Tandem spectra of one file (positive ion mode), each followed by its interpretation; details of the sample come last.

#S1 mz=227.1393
high, 40-100%: 227.139 [C11H19N2O3+ (precursor)], 86.096 [C5H12N+]
mid, 10-40%: 86.060 [C4H8NO+], 90.977, 183.149 [C10H19N2O+], 181.134 [C10H17N2O+], 114.055 [C5H8NO2+]
low, 0-10%: 199.144 [C10H19N2O2+], 153.138 [C9H17N2+], 182.117 [C10H16NO2+]
Call: [M+H]+ of C11H18N2O3; a weak lead is cyclo(L-Leu-L-4-Hyp), CC(C)CC1NC(=O)C2CC(O)CN2C1=O or something close to it. Class: Carboxylic acids and derivatives. Confidence 0.51. RT = 3.5 min

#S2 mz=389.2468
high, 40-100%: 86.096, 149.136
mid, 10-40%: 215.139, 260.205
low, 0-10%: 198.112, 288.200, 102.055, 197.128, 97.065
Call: Mass differences fit C5H7NO3 to 260.205. Small ions: 86.096 C5H12N+. No formula scored well. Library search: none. RT = 3.5 min

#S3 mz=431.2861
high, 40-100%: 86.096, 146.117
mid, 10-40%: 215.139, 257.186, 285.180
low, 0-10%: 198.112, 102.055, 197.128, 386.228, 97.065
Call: Tentative formulas, best first: C20H39N4O6+, score 0.54. If right, neutral C20H38N4O6, [M+H]+. Under C20H39N4O6+: main product ions: 285.180 C14H25N2O4+, 257.186 C13H25N2O3+, 215.139 C10H19N2O3+, 198.112 C10H16NO3+, 146.117 C7H16NO2+, 86.096 C5H12N+. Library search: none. RT = 3.5 min

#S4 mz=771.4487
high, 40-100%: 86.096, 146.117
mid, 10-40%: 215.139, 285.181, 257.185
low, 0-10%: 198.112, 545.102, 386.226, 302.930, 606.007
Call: Small ions: 146.117 C7H16NO2+, 86.096 C5H12N+. No formula scored well. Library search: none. RT = 3.5 min

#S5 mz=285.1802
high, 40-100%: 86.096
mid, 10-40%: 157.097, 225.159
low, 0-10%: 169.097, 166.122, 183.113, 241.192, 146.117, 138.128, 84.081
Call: Mass differences fit C2H4O2 to 225.159. Tentative formulas, best first: C14H25N2O4+, score 0.52. If right, neutral C14H24N2O4, [M+H]+. Under C14H25N2O4+: main product ions: 225.159 C12H21N2O2+, 183.113 C9H15N2O2+, 169.097 C8H13N2O2+, 166.122 C10H16NO+, 157.097 C7H13N2O2+, 146.117 C7H16NO2+, 138.128 C9H16N+, 86.096 C5H12N+, 84.081 C5H10N+. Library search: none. RT = 3.5 min

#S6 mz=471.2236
high, 40-100%: 120.081 [C8H10N+], 86.096 [C5H12N+]
mid, 10-40%: 197.128 [C10H17N2O2+], 231.112 [C13H15N2O2+], 102.055 [C4H8NO2+], 215.139 [C10H19N2O3+]
low, 0-10%: 84.044 [C4H6NO+], 249.123 [C13H17N2O3+], 259.144 [C15H19N2O2+], 195.113 [C10H15N2O2+]
Call: Tentative composition C24H31N4O6+. Confidence 0.69. RT = 3.5 min

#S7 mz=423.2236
high, 40-100%: 86.096 [C5H12N+]
mid, 10-40%: 209.092 [C10H13N2O3+], 294.181 [C15H24N3O3+], 102.055 [C4H8NO2+]
low, 0-10%: 215.139 [C10H19N2O3+], 124.037, 125.034 [C5H5N2O2+], 322.176 [C16H24N3O4+], 164.068, 84.045
Call: Tentative composition C20H31N4O6+. Confidence 0.56. RT = 3.5 min

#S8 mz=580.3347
high, 40-100%: 86.096 [C5H12N+]
mid, 10-40%: 340.223 [C17H30N3O4+], 215.139 [C10H19N2O3+], 181.133 [C10H17N2O+], 451.291 [C23H39N4O5+]
low, 0-10%: 198.112 [C10H16NO3+], 153.138, 132.102, 102.055, 209.128
Call: Tentative composition C28H46N5O8+. Confidence 0.61. RT = 3.6 min

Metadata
Instrument: Q Exactive
Run type: blank
Method: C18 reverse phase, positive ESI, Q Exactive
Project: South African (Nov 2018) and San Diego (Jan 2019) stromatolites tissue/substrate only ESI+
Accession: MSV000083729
